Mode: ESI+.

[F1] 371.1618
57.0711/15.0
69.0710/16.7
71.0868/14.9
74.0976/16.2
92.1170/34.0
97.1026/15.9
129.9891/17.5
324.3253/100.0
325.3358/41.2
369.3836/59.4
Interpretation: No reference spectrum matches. No formula scored well. Fragments with one fitting formula: 97.1026 C7H13+, 74.0976 C4H12N+, 71.0868 C5H11+, 69.0710 C5H9+, 57.0711 C4H9+. Retention 720 s.

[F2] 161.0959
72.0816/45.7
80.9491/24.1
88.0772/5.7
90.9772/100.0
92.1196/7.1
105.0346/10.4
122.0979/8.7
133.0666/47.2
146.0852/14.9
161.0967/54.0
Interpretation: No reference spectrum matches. No formula scored well. Precursor loses C4H8 to 105.0346. Retention 715 s.

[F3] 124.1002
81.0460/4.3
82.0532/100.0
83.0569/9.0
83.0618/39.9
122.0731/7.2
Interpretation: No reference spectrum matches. No formula scored well. Precursor loses C3H6 to 82.0532. Fragments with one fitting formula: 83.0618 C4H7N2+. Retention 724 s.

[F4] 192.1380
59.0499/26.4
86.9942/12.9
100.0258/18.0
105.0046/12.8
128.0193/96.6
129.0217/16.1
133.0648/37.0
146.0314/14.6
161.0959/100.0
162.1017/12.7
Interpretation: Ion formula probably C12H18NO+. Some main peaks are unassigned, so the spectrum may be mixed. Retention 685 s.

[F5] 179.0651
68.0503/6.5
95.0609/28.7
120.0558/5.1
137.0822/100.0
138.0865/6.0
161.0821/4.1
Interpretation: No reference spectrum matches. No formula scored well. Fragments with one fitting formula: 95.0609 C5H7N2+, 68.0503 C4H6N+. Retention 739 s.

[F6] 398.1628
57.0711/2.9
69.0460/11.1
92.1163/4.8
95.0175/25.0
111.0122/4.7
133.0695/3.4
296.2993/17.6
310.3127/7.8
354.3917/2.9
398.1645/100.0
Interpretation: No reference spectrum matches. No formula scored well. Fragments with one fitting formula: 69.0460 C3H5N2+, 57.0711 C4H9+. Retention 716 s.

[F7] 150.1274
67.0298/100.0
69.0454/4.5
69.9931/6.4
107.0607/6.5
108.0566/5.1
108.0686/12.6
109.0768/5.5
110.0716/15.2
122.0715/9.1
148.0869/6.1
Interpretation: Ion formula probably C10H16N+. Some main peaks are unassigned, so the spectrum may be mixed. Retention 720 s.

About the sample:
Species named by the depositors: Law enforcement seizures, Powder
Extract: methanol
Material: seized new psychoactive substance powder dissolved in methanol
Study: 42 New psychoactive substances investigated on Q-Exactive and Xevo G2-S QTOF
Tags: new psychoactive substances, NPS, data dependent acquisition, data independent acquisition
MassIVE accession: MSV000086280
